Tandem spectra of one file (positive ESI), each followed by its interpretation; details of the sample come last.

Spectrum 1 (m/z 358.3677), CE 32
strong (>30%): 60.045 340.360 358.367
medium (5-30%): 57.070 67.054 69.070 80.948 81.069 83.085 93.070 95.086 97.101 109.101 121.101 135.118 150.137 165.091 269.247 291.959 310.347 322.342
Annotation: C22H48NO2+; most likely C22H47NO2 as [M+H]+. No structure assigned. The spectrum may be mixed. RT 909 s.

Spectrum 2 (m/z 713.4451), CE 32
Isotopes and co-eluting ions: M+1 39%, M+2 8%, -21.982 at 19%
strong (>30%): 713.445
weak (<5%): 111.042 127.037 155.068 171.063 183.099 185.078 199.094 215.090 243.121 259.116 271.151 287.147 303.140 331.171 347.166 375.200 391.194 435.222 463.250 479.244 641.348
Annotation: Tentatively Octoxynol-11, CC(C)(C)CC(C)(C)c1ccc(OCCOCCOCCOCCOCCOCCOCCOCCOCCOCCOCCO)cc1 (C36H66O12, [M+Na]+). RT 909 s.
Structure candidates for C36H66O12 [M+Na]+, most likely first: Octoxynol-11, CC(C)(C)CC(C)(C)c1ccc(OCCOCCOCCOCCOCCOCCOCCOCCOCCOCCOCCO)cc1: 0.51 | none of these: 0.49

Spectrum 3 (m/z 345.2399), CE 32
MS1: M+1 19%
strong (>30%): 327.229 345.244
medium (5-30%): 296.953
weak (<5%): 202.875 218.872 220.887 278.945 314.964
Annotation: Losses from the precursor: H2O to 327.229. RT 909 s.

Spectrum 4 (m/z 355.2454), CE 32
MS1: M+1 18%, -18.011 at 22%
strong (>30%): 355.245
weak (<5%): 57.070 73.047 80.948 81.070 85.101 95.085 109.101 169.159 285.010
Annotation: Reads as siloxane background ion. A better scan would help confirm this. RT 911 s.

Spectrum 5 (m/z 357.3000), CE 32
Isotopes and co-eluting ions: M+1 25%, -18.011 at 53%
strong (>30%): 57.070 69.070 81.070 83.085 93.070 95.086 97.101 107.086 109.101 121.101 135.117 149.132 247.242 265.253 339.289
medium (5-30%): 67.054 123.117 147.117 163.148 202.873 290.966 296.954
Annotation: Losses from the precursor: H2O to 339.289. By mass alone: 149.132 C11H17+, 135.117 C10H15+, 121.101 C9H13+, 109.101 C8H13+, 97.101 C7H13+, 95.086 C7H11+, 83.085 C6H11+, 81.070 C6H9+. RT 913 s.

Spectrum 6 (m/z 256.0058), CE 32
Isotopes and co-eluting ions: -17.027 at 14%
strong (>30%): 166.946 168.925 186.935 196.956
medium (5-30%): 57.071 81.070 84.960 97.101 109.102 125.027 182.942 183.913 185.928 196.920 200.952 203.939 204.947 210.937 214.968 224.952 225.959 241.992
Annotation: Reads as inorganic or metal-containing ion. RT 916 s.

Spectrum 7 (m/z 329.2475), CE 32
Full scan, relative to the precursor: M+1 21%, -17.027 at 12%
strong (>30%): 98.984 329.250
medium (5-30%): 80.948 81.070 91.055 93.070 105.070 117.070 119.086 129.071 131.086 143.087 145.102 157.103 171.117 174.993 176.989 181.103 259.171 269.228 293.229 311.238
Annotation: Losses from the precursor: H2O to 311.238. By mass alone: 171.117 C13H15+, 145.102 C11H13+, 131.086 C10H11+, 117.070 C9H9+, 105.070 C8H9+, 93.070 C7H9+, 91.055 C7H7+, 81.070 C6H9+. RT 917 s.

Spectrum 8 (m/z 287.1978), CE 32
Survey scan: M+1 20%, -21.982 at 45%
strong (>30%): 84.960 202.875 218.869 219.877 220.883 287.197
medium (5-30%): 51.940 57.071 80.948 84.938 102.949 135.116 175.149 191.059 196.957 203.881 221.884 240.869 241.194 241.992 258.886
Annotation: Reads as inorganic or metal-containing ion. A better scan would help confirm this. RT 918 s.

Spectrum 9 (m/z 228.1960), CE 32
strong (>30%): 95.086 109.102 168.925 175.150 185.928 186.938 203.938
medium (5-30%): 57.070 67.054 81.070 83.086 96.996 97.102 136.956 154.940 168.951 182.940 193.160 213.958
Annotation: Tentative composition C13H26NO2+. A better scan would help confirm this. The spectrum may be mixed. RT 918 s.

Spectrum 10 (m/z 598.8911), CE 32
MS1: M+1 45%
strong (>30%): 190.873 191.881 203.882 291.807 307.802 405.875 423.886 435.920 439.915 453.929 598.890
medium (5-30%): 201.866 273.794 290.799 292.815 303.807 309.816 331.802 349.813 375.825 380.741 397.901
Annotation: Reads as inorganic or metal-containing ion. RT 919 s.

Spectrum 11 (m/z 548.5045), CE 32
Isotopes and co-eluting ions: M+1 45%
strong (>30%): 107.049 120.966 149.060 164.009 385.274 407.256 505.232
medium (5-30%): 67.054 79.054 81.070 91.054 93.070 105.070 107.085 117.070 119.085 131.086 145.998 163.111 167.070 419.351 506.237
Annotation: Composition C35H66NO3+; not identified further. A better scan would help confirm this. Some main peaks are unassigned, so the spectrum may be mixed. RT 919 s.

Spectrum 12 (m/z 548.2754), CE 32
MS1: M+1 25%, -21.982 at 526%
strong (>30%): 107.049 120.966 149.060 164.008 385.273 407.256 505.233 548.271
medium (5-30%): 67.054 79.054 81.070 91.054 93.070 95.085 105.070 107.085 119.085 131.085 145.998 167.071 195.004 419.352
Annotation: Losses from the precursor: C2H8NO4P to 407.256. By mass alone: 167.071 C9H11O3+, 119.085 C9H11+, 107.049 C7H7O+, 105.070 C8H9+, 93.070 C7H9+, 91.054 C7H7+, 79.054 C6H7+, 67.054 C5H7+. RT 920 s.

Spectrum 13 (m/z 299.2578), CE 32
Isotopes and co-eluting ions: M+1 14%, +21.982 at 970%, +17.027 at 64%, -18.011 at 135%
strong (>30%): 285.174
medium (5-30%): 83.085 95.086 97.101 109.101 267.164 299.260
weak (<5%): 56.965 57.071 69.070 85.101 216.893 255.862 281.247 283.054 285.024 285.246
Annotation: Composition C18H35O3+; not identified further. A better scan would help confirm this. Some main peaks are unassigned, so the spectrum may be mixed. RT 922 s.

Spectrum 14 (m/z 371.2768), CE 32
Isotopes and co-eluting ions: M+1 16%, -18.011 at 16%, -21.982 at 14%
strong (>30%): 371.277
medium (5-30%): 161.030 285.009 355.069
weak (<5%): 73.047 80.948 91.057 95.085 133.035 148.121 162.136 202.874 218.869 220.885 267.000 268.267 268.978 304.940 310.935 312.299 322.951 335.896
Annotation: By mass alone: 95.085 C7H11+. RT 923 s.

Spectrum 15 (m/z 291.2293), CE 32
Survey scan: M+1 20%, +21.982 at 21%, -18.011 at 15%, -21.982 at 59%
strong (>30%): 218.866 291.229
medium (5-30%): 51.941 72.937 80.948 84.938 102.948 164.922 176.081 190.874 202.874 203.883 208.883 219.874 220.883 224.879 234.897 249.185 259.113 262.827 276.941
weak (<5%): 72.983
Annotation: Composition C17H32NaO2+; not identified further. This ion alone may not settle the call. RT 923 s.

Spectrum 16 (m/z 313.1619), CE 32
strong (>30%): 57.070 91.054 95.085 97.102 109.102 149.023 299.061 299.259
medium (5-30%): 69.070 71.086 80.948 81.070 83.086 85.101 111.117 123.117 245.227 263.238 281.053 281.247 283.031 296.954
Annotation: By mass alone: 109.102 C8H13+, 97.102 C7H13+, 95.085 C7H11+, 91.054 C7H7+, 83.086 C6H11+, 81.070 C6H9+, 69.070 C5H9+, 57.070 C4H9+. The spectrum may be mixed. RT 923 s.

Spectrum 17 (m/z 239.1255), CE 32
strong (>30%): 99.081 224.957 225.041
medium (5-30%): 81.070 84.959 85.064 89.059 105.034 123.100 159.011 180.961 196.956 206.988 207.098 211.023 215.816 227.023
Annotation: Reads as metal adduct ion. The spectrum may be mixed. RT 924 s.

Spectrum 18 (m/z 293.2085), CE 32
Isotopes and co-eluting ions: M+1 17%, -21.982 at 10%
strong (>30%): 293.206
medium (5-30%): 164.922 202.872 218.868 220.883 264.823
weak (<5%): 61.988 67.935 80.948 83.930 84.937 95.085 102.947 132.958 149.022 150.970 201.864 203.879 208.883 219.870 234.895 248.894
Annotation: Reads as inorganic or metal-containing ion. RT 925 s.

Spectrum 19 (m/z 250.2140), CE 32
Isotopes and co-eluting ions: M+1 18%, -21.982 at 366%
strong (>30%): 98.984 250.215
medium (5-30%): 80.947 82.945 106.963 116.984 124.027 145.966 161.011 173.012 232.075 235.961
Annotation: Composition C14H29NNaO+; not identified further. This ion alone may not settle the call. RT 925 s.

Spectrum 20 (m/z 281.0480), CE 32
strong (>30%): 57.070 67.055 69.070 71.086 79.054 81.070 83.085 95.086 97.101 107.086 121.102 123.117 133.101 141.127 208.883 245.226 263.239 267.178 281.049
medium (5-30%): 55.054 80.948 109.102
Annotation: By mass alone: 107.086 C8H11+, 95.086 C7H11+, 81.070 C6H9+, 79.054 C6H7+, 71.086 C5H11+, 69.070 C5H9+, 67.055 C5H7+, 57.070 C4H9+. The spectrum may be mixed. RT 925 s.

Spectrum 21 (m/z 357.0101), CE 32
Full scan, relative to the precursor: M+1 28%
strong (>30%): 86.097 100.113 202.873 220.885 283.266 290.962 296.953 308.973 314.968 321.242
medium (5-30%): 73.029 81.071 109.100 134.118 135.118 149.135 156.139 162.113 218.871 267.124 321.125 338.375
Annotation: Reads as inorganic or metal-containing ion. A better scan would help confirm this. RT 926 s.

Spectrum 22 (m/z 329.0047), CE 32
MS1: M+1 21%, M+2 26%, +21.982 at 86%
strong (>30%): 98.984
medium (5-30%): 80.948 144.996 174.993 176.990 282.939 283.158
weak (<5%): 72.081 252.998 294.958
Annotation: Reads as inorganic or metal-containing ion. RT 926 s.

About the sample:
Acquired on: Thermo Q Exactive HF-X Orbitrap
Study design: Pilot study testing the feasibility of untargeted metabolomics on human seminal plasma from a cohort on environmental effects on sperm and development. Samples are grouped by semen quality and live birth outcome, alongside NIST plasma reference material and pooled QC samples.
Run type: pooled QC
Sample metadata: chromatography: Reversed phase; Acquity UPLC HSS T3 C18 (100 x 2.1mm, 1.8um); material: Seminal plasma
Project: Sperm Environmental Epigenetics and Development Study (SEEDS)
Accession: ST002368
